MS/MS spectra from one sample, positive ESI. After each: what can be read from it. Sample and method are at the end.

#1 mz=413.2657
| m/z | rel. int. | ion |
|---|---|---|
| 413.2656 | 100 | precursor |
| 301.1412 | 13 | C16H22NaO4+ |
| 196.1380 | 3 |  |
| 120.6781 | 3 |  |
| 150.2869 | 2 |  |
| 57.8738 | 2 |  |
| 54.5785 | 2 |  |
What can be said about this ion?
Tentatively Dioctyl Phthalate, CCCCCCCCOC(=O)c1ccccc1C(=O)OCCCCCCCC or a related isomer (C24H38O4, [M+Na]+). A better scan would help confirm this. It comes off at 0.5 min.
Ranked candidates for C24H38O4 [M+Na]+: Dioctyl Phthalate, CCCCCCCCOC(=O)c1ccccc1C(=O)OCCCCCCCC 0.53; Diisooctyl phthalate, CC(C)CCCCCOC(=O)c1ccccc1C(=O)OCCCCCC(C)C 0.08; CCCCCCC(C)OC(=O)c1ccccc1C(=O)OC(C)CCCCCC 0.03; other 0.36

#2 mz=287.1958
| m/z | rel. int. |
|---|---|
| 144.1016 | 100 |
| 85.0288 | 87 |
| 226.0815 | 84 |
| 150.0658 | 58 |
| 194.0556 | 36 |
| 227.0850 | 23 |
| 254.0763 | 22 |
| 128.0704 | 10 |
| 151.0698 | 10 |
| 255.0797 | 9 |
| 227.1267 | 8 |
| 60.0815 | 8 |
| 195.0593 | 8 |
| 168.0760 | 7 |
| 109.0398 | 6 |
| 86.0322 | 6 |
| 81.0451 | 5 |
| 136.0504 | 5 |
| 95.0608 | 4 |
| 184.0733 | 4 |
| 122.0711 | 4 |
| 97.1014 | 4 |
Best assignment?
Possibly a dimer of the ion at 144.1016. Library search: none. No formula scored well. Small ions: 128.0704 C6H10NO2+, 85.0288 C4H5O2+, 81.0451 C4H5N2+. It comes off at 1.6 min.

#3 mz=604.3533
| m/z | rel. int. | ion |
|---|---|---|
| 89.0601 | 100 | C4H9O2+ |
| 133.0858 | 43 | C6H13O3+ |
| 87.0445 | 30 | C4H7O2+ |
| 587.3253 | 29 |  |
| 59.0499 | 29 | C3H7O+ |
| 103.0756 | 15 | C5H11O2+ |
| 99.0441 | 13 | C5H7O2+ |
| 177.1113 | 12 |  |
| 101.0600 | 11 | C5H9O2+ |
| 111.0440 | 10 | C6H7O2+ |
| 147.1013 | 9 | C7H15O3+ |
| 604.3466 | 8 |  |
| 69.0340 | 8 | C4H5O+ |
| 155.0700 | 8 | C8H11O3+ |
| 83.0496 | 6 | C5H7O+ |
| 73.0289 | 5 | C3H5O2+ |
| 191.1277 | 5 | C9H19O4+ |
| 117.0550 | 5 | C5H9O3+ |
| 73.0652 | 4 | C4H9O+ |
| 587.4045 | 3 |  |
| 131.0700 | 3 |  |
| 588.3292 | 3 |  |
Identity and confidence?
C26H54NO14+; most likely C26H50O14 as [M+NH4]+. No structure assigned. It comes off at 1.7 min.
Ranked candidates for C26H50O14 [M+NH4]+: OCCOCCOCCOCCOCCOC1COC2C(OCCOCCOCCOCCOCCO)COC12 (in silico) 0.11; OCCOCCOCCOCCOCCOCCOC1COC2C(OCCOCCOCCOCCO)COC12 (in silico) 0.04; other 0.85

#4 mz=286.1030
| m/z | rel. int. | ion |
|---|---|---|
| 226.0816 | 100 |  |
| 85.0288 | 81 | C4H5O2+ |
| 150.0659 | 58 | C7H8N3O+ |
| 286.1028 | 52 | precursor |
| 194.0556 | 43 | C8H8N3O3+ (C3H8O3 lost) |
| 254.0764 | 27 |  |
| 128.0705 | 9 | C6H10NO2+ |
| 227.1271 | 9 |  |
| 168.0763 | 8 | C7H10N3O2+ |
| 60.0815 | 7 | C3H10N+ |
| 227.0852 | 5 |  |
| 136.0503 | 5 | C6H6N3O+ |
| 109.0400 | 5 | C5H5N2O+ |
| 122.0713 | 4 | C6H8N3+ |
| 81.0452 | 4 | C4H5N2+ |
| 95.0607 | 4 |  |
| 97.1018 | 4 |  |
| 144.1016 | 3 |  |
| 140.1429 | 3 |  |
| 58.0656 | 3 |  |
| 179.0448 | 3 |  |
| 195.0587 | 2 |  |
Best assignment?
Best ion formula, uncertain: C11H16N3O6+. It comes off at 1.7 min.

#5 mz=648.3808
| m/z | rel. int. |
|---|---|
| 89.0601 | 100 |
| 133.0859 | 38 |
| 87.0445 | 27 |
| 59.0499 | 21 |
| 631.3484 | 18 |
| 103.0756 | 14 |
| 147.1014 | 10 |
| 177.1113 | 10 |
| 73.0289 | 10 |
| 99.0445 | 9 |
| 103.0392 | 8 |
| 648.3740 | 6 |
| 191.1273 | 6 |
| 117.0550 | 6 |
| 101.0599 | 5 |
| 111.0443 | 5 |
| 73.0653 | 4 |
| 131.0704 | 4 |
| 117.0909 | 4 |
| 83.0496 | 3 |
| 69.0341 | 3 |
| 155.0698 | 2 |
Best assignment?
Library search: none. No formula scored well. Small ions: 147.1014 C7H15O3+, 133.0859 C6H13O3+, 117.0550 C5H9O3+, 111.0443 C6H7O2+, 103.0756 C5H11O2+, 103.0392 C4H7O3+, 101.0599 C5H9O2+, 99.0445 C5H7O2+, 89.0601 C4H9O2+, 87.0445 C4H7O2+, 73.0289 C3H5O2+. It comes off at 1.8 min.

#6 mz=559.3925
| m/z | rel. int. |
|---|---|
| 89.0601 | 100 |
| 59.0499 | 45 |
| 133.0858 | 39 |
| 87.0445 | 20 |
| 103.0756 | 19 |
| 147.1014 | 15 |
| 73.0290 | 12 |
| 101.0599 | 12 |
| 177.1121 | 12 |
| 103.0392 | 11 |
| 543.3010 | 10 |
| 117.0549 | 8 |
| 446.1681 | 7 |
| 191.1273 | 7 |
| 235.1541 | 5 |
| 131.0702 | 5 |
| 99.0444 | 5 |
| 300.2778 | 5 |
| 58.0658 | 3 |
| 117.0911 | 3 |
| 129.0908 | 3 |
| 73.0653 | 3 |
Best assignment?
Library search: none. No formula scored well. Small ions: 147.1014 C7H15O3+, 133.0858 C6H13O3+, 131.0702 C6H11O3+, 117.0549 C5H9O3+, 103.0756 C5H11O2+, 103.0392 C4H7O3+, 101.0599 C5H9O2+, 99.0444 C5H7O2+, 89.0601 C4H9O2+, 87.0445 C4H7O2+, 73.0290 C3H5O2+. It comes off at 1.8 min.

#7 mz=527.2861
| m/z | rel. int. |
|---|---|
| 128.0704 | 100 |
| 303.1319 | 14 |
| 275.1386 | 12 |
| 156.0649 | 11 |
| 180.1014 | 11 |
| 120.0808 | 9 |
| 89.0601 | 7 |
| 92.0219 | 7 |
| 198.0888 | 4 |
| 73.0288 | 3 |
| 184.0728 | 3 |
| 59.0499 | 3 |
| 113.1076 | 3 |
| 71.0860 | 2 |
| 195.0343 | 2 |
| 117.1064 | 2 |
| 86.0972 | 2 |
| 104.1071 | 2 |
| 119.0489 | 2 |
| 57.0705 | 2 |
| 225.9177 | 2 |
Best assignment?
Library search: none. No formula scored well. Small ions: 128.0704 C6H10NO2+, 120.0808 C8H10N+, 89.0601 C4H9O2+. It comes off at 2.0 min.

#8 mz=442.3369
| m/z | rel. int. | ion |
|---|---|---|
| 59.0611 | 100 |  |
| 89.0601 | 80 | C4H9O2+ |
| 59.0499 | 55 | C3H7O+ |
| 425.3102 | 34 |  |
| 145.1220 | 28 | C8H17O2+ |
| 101.0964 | 26 | C6H13O+ |
| 159.1376 | 22 | C9H19O2+ |
| 57.0706 | 21 | C4H9+ |
| 396.2277 | 18 |  |
| 103.0755 | 18 | C5H11O2+ |
| 203.1638 | 16 | C11H23O3+ |
| 397.2310 | 14 |  |
| 442.3387 | 13 | precursor |
| 133.0857 | 13 | C6H13O3+ |
| 87.0808 | 9 | C5H11O+ |
| 131.1065 | 9 | C7H15O2+ |
| 83.0861 | 8 | C6H11+ |
| 55.0550 | 8 | C4H7+ |
| 117.0913 | 8 | C6H13O2+ |
| 189.1483 | 8 | C10H21O3+ |
| 101.0599 | 7 | C5H9O2+ |
| 147.1012 | 6 | C7H15O3+ |
What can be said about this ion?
C21H48NO8+; most likely C21H44O8 as [M+NH4]+. No structure assigned. It comes off at 2.0 min.
Ranked candidates for C21H44O8 [M+NH4]+: CCCCOCCOCCOCCOCCOCCOCCOCCOCCC (in silico) 0.07; CCCCOCCOCCOCCOCCOCCOCCOCCOC(C)C 0.05; other 0.88

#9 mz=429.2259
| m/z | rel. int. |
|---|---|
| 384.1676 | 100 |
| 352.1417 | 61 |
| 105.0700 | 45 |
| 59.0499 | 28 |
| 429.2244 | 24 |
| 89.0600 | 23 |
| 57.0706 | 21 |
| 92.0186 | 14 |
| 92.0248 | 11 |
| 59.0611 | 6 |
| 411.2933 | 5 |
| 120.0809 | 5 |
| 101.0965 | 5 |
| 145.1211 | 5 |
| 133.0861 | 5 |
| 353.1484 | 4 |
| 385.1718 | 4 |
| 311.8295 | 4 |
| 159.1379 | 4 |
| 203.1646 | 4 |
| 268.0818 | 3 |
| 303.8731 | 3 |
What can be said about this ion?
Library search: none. No formula scored well. Small ions: 120.0809 C8H10N+, 105.0700 C8H9+, 101.0965 C6H13O+, 92.0248 C4H2N3+, 89.0600 C4H9O2+. It comes off at 2.0 min.

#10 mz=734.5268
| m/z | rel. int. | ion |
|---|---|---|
| 89.0601 | 100 | C4H9O2+ |
| 59.0499 | 73 | C3H7O+ |
| 133.0858 | 32 | C6H13O3+ |
| 103.0756 | 22 | C5H11O2+ |
| 734.5256 | 20 | precursor |
| 101.0964 | 19 | C6H13O+ |
| 159.1376 | 19 | C9H19O2+ |
| 57.0706 | 16 | C4H9+ |
| 87.0445 | 16 | C4H7O2+ |
| 145.1219 | 12 | C8H17O2+ |
| 73.0289 | 10 | C3H5O2+ |
| 359.2091 | 9 |  |
| 101.0599 | 9 | C5H9O2+ |
| 147.1013 | 9 | C7H15O3+ |
| 87.0808 | 8 | C5H11O+ |
| 189.1481 | 7 | C10H21O3+ |
| 92.0211 | 7 |  |
| 177.1118 | 7 | C8H17O4+ |
| 115.1117 | 7 | C7H15O+ |
| 191.1276 | 6 | C9H19O4+ |
| 73.0654 | 6 | C4H9O+ |
| 117.0910 | 6 | C6H13O2+ |
Identity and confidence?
C35H76NO14+; most likely C35H72O14 as [M+NH4]+. No structure assigned. It comes off at 2.1 min.

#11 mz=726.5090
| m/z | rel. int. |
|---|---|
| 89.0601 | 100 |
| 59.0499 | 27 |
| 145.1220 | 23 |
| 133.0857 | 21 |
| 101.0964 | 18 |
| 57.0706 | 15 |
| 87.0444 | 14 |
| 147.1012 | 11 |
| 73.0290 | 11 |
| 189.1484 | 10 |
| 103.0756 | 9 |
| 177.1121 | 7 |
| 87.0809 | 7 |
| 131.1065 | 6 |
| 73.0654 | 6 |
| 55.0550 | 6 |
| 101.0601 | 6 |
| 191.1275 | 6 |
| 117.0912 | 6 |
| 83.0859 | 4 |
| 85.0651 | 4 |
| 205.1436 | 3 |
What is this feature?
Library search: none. No formula scored well. Small ions: 133.0857 C6H13O3+, 131.1065 C7H15O2+, 117.0912 C6H13O2+, 103.0756 C5H11O2+, 101.0964 C6H13O+, 101.0601 C5H9O2+, 89.0601 C4H9O2+, 87.0809 C5H11O+, 87.0444 C4H7O2+, 73.0654 C4H9O+, 73.0290 C3H5O2+. It comes off at 2.1 min.

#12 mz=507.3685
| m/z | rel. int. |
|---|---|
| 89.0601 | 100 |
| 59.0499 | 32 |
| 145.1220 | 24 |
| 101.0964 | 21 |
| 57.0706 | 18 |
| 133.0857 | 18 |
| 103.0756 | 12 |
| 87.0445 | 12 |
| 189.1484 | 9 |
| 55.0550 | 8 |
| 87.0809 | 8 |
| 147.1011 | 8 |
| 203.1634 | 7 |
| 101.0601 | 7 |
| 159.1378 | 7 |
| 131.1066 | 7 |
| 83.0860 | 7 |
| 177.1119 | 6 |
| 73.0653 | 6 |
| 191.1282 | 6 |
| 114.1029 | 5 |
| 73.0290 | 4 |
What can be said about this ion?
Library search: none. No formula scored well. Small ions: 159.1378 C9H19O2+, 133.0857 C6H13O3+, 131.1066 C7H15O2+, 103.0756 C5H11O2+, 101.0964 C6H13O+, 101.0601 C5H9O2+, 89.0601 C4H9O2+, 87.0809 C5H11O+, 87.0445 C4H7O2+, 83.0860 C6H11+, 73.0653 C4H9O+. It comes off at 2.1 min.

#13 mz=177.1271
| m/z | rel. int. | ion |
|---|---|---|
| 135.0802 | 100 | C9H11O+ (C3H6 lost) |
| 107.0493 | 86 | C7H7O+ (C5H10 lost) |
| 107.0858 | 20 | C8H11+ (C4H6O lost) |
| 177.1267 | 15 | precursor |
| 149.0957 | 8 | C10H13O+ (C2H4 lost) |
| 136.0838 | 7 |  |
| 116.9681 | 6 |  |
| 91.0544 | 3 |  |
| 134.9785 | 3 |  |
| 108.0527 | 2 |  |
| 121.1012 | 2 |  |
| 121.0650 | 2 |  |
| 149.0232 | 2 |  |
| 108.0887 | 1 |  |
Best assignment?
C12H17O+; most likely C12H16O as [M+H]+. No structure assigned. It comes off at 2.2 min.

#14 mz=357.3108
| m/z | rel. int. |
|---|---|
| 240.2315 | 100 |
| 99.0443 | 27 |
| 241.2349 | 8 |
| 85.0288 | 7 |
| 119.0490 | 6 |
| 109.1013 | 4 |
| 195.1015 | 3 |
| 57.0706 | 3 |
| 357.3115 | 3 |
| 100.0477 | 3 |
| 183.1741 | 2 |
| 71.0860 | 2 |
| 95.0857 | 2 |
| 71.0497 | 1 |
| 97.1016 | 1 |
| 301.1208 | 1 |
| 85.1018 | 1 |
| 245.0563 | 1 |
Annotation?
Composition C20H41N2O3+; not identified further. It comes off at 2.3 min.

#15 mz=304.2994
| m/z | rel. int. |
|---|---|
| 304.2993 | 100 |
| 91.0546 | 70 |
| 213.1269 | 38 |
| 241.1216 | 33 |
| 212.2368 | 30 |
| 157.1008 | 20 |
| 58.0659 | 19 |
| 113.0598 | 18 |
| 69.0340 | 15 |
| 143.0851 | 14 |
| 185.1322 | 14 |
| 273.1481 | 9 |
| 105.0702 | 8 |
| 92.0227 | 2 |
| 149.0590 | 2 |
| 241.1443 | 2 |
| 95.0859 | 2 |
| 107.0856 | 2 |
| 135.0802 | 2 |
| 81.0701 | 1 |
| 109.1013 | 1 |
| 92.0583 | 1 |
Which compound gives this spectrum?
Composition C21H38N+; not identified further. It comes off at 2.6 min.

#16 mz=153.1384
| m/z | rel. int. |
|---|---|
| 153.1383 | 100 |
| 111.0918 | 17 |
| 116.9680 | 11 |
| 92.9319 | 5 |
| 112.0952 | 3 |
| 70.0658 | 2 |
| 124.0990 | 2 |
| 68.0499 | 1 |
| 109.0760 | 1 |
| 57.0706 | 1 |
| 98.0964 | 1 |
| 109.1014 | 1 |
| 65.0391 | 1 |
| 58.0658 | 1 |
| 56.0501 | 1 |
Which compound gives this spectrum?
Composition C9H17N2+; not identified further. It comes off at 3.1 min.

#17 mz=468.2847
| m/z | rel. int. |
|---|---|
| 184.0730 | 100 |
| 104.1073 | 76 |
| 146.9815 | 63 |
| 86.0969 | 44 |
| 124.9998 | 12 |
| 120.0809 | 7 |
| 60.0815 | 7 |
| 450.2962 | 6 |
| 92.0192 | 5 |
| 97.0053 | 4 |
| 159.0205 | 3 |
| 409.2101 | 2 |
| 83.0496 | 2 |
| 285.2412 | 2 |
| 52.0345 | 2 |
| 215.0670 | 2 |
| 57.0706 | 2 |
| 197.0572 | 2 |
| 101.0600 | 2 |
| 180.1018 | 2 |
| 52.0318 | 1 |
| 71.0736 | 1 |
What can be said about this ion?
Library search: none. No formula scored well. Small ions: 120.0809 C8H10N+, 104.1073 C5H14NO+, 86.0969 C5H12N+. It comes off at 3.1 min.

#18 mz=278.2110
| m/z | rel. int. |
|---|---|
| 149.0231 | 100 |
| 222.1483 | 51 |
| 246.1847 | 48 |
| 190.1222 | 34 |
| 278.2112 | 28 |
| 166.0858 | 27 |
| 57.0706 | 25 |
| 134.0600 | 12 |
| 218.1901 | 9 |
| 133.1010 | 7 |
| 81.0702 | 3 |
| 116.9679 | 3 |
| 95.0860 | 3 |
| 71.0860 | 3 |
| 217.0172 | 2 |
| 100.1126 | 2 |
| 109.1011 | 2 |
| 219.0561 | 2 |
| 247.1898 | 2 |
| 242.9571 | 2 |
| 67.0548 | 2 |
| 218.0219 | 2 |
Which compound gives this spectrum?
C17H28NO2+; most likely C17H27NO2 as [M+H]+. No structure assigned. It comes off at 3.5 min.

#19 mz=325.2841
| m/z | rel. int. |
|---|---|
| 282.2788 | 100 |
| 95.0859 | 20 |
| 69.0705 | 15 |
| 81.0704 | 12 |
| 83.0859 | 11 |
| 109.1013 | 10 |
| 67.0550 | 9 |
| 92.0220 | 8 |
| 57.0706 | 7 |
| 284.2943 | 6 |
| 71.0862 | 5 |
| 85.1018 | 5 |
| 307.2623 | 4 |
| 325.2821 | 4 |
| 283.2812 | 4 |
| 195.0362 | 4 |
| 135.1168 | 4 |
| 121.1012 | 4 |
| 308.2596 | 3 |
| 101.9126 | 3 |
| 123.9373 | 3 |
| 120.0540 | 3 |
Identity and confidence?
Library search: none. No formula scored well. Mass differences fit HNCO to 282.2788. Small ions: 109.1013 C8H13+, 95.0859 C7H11+, 83.0859 C6H11+, 81.0704 C6H9+, 71.0862 C5H11+, 69.0705 C5H9+. It comes off at 3.5 min.

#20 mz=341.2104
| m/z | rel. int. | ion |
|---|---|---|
| 219.1369 | 100 |  |
| 163.1116 | 90 | C11H15O+ |
| 135.0802 | 61 | C9H11O+ |
| 107.0493 | 59 | C7H7O+ |
| 173.0962 | 21 | C12H13O+ |
| 69.0704 | 18 | C5H9+ |
| 191.1049 | 17 |  |
| 95.0857 | 12 | C7H11+ |
| 341.2055 | 11 |  |
| 83.0863 | 9 | C6H11+ |
| 81.0703 | 8 | C6H9+ |
| 92.0200 | 8 |  |
| 147.0795 | 8 |  |
| 133.0651 | 8 | C9H9O+ |
| 149.0598 | 7 | C9H9O2+ |
| 299.2597 | 6 |  |
| 190.0996 | 5 |  |
| 188.2184 | 5 |  |
| 92.0247 | 5 |  |
| 169.0065 | 5 |  |
| 121.0648 | 5 | C8H9O+ |
| 149.0956 | 5 | C10H13O+ |
Identity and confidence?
C22H29O3+; most likely C22H28O3 as [M+H]+. No structure assigned. It comes off at 3.5 min.

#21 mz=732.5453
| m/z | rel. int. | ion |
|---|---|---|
| 89.0601 | 100 | C4H9O2+ |
| 133.0857 | 46 | C6H13O3+ |
| 732.5452 | 35 | precursor |
| 57.0706 | 27 | C4H9+ |
| 59.0499 | 20 | C3H7O+ |
| 71.0861 | 19 | C5H11+ |
| 184.0728 | 19 | C9H12O4+• |
| 87.0443 | 19 | C4H7O2+ |
| 85.1015 | 14 | C6H13+ |
| 177.1122 | 11 | C8H17O4+ |
| 92.0214 | 11 |  |
| 715.5166 | 11 |  |
| 73.0654 | 5 | C4H9O+ |
| 497.0909 | 5 |  |
| 117.0914 | 4 | C6H13O2+ |
| 539.1296 | 4 |  |
| 257.2464 | 4 |  |
| 103.0756 | 4 |  |
| 73.0291 | 3 |  |
| 301.2758 | 3 |  |
| 221.1374 | 3 |  |
| 279.1820 | 3 |  |
Best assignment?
Tentatively CCCCCCCCCCCCOCCOCCOCCOCCOCCOCCOCCOCCOCCOCCOCCOCCO or a related isomer (C36H74O13, [M+NH4]+). Likely class: Organooxygen compounds. It comes off at 3.6 min.
Ranked candidates for C36H74O13 [M+NH4]+: CCCCCCCCCCCCOCCOCCOCCOCCOCCOCCOCCOCCOCCOCCOCCOCCO 0.33; other 0.67

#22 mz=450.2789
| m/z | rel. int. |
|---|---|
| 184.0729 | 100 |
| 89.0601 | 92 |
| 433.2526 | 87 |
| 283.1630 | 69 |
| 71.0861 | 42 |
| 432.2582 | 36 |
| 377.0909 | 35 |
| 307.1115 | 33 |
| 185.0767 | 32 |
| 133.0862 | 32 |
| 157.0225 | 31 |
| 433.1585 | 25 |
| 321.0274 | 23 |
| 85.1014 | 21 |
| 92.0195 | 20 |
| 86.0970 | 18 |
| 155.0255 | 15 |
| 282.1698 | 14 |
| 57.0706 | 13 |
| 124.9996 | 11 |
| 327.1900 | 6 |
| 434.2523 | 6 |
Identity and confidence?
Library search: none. No formula scored well. Small ions: 133.0862 C6H13O3+, 89.0601 C4H9O2+, 86.0970 C5H12N+, 85.1014 C6H13+, 71.0861 C5H11+. It comes off at 3.8 min.

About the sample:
Source: Homo sapiens
Instrument: Q-Exactive MS
Study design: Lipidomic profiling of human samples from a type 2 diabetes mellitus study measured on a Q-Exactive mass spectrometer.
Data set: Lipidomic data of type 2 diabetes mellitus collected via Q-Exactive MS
